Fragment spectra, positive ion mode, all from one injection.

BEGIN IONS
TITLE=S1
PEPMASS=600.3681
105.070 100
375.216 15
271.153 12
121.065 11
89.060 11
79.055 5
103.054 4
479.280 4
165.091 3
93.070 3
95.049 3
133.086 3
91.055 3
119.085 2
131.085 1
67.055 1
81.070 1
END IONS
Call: Formula candidates: C38H50NO5+ (score 0.66, explains 100%). Under C38H50NO5+: fragment formulas: 375.216 C22H31O5+, 271.153 C14H23O5+, 121.065 C8H9O+, 105.070 C8H9+, 79.055 C6H7+. CE 27.5.

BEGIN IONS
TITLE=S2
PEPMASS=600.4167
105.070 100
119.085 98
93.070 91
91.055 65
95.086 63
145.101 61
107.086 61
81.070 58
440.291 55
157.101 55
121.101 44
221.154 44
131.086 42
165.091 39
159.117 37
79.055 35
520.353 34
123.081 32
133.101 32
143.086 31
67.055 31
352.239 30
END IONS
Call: Formula candidates: C36H59NO4P+ (score 0.19, explains 100%). By mass alone: 159.117 C12H15+, 157.101 C12H13+, 145.101 C11H13+, 143.086 C11H11+, 133.101 C10H13+, 131.086 C10H11+, 123.081 C8H11O+, 121.101 C9H13+, 119.085 C9H11+, 107.086 C8H11+, 105.070 C8H9+, 95.086 C7H11+, 93.070 C7H9+, 91.055 C7H7+, 81.070 C6H9+, 79.055 C6H7+, 67.055 C5H7+. Often a marker: 91.055 (benzyl or tropylium); isomers are possible. CE 27.5.

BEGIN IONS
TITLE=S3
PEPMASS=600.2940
76.022 100 C2H6NS+
179.048 76
162.021 50 C5H8NO3S+
308.090 34 C10H18N3O6S+
116.016 30 C4H6NOS+
275.200 27 C18H27O2+
67.055 24 C5H7+
81.070 21 C6H9+
293.211 21 C18H29O3+
84.045 20 C4H6NO+
93.070 20 C7H9+
105.070 19 C8H9+
600.291 19 C28H46N3O9S+ (precursor)
95.086 17 C7H11+
144.011 16 C5H6NO2S+
131.086 15 C10H11+
58.996 15 C2H3S+
91.054 14 C7H7+
133.101 14 C10H13+
184.074 13 C9H12O4+•
107.086 11 C8H11+
165.054 11 C9H9O3+
END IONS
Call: Tentative composition C28H46N3O9S+. Class: Carboxylic acids and derivatives. Confidence 0.86. CE 27.5.

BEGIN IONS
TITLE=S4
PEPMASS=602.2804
167.070 100 C9H11O3+
405.190 17 C22H29O7+
193.086 12 C11H13O3+
163.075 9 C10H11O2+
131.049 7 C9H7O+
107.049 7 C7H7O+
387.179 7
161.059 7 C10H9O2+
355.153 7
133.065 6 C9H9O+
105.070 5 C8H9+
123.044 5 C7H7O2+
103.054 4 C8H7+
79.055 4
181.086 4
124.052 3
137.060 3
151.075 3
145.065 3
152.047 3
187.075 3
219.101 2
END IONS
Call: Tentatively COc1cc(CC(CO)C(COC2OC(CO)C(O)C(O)C2O)Cc2cc(OC)c(O)c(OC)c2)cc(OC)c1O or a related isomer (C28H40O13, [M+NH4]+). Class: Lignan glycosides. Confidence 0.51. CE 27.5.
Structure candidates for C28H40O13 [M+NH4]+, most likely first: COc1cc(CC(CO)C(COC2OC(CO)C(O)C(O)C2O)Cc2cc(OC)c(O)c(OC)c2)cc(OC)c1O, p=23%; COCC(Cc1cc(OC)c(O)c(OC)c1)C(COC1OC(CO)C(O)C(O)C1O)Cc1cc(O)c(O)c(OC)c1, p=4%; COc1cc(CC(CO)C(CO)Cc2cc(OC)c(OC3OC(CO)C(O)C(O)C3O)c(OC)c2)cc(OC)c1O, p=3%; none of these, p=70%

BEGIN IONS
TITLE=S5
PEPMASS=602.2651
131.070 100 C6H11O3+
85.029 52 C4H5O2+
113.060 47 C6H9O2+
293.122 25 C12H21O8+
95.049 20 C6H7O+
145.049 13 C6H9O4+
97.029 13 C5H5O2+
127.039 10 C6H7O3+
67.055 8 C5H7+
69.034 8 C4H5O+
57.071 7 C4H9+
85.065 6 C5H9O+
61.029 5 C2H5O2+
71.050 5 C4H7O+
310.147 4
91.039 4
81.034 4
109.029 3
163.060 3
69.071 3
99.044 2
73.029 2
END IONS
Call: Tentative composition C24H44NO16+. Confidence 0.59. CE 27.5.

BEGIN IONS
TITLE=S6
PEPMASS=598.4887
89.060 100
57.071 48 C4H9+
71.086 29 C5H11+
133.086 27
581.457 25
85.102 21 C6H13+
81.070 20 C6H9+
177.112 17
95.086 16 C7H11+
371.227 14 C16H35O9+
92.093 13
107.086 7 C8H11+
93.070 7 C7H9+
119.085 6 C9H11+
83.086 6 C6H11+
55.055 6 C4H7+
105.070 6 C8H9+
67.055 5 C5H7+
109.101 5 C8H13+
91.055 5 C7H7+
299.292 5
73.065 5 C4H9O+
END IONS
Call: Tentatively CCCCCCCCCCCCCCCOCCOCCOCCOCCOCCOCCOCCOCCO or a related isomer (C31H64O9, [M+NH4]+). Class: Organooxygen compounds. Confidence 0.60. CE 27.5.
Structure candidates for C31H64O9 [M+NH4]+, most likely first: CCCCCCCCCCCCCCCOCCOCCOCCOCCOCCOCCOCCOCCO, p=60%; none of these, p=40%

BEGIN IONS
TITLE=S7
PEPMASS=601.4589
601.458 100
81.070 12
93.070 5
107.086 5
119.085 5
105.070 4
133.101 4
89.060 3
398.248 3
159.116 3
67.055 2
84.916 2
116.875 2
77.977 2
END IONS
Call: By mass alone: 133.101 C10H13+, 119.085 C9H11+, 107.086 C8H11+, 105.070 C8H9+, 93.070 C7H9+, 89.060 C4H9O2+, 81.070 C6H9+, 67.055 C5H7+. Often a marker: 89.060 (polyethylene glycol unit); isomers are possible. CE 27.5.

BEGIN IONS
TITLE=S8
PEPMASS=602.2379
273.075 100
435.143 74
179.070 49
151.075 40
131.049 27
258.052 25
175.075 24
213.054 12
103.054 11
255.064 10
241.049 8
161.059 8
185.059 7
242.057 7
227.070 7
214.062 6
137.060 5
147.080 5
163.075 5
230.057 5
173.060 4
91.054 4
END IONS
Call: Formula candidates: C34H36NO9+ (score 0.51, explains 97%). The first would be C34H35NO9 as [M+H]+. Under C34H36NO9+: fragments: 435.143 C25H23O7+, 273.075 C15H13O5+, 255.064 C15H11O4+, 241.049 C14H9O4+, 227.070 C14H11O3+, 213.054 C13H9O3+, 185.059 C12H9O2+, 179.070 C10H11O3+, 175.075 C11H11O2+, 173.060 C11H9O2+, 163.075 C10H11O2+, 161.059 C10H9O2+, 151.075 C9H11O2+, 147.080 C10H11O+, 137.060 C8H9O2+, 131.049 C9H7O+, 103.054 C8H7+. CE 27.5.

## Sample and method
Organism listed for the study: Cercis glabra
Instrument: Q Exactive
Data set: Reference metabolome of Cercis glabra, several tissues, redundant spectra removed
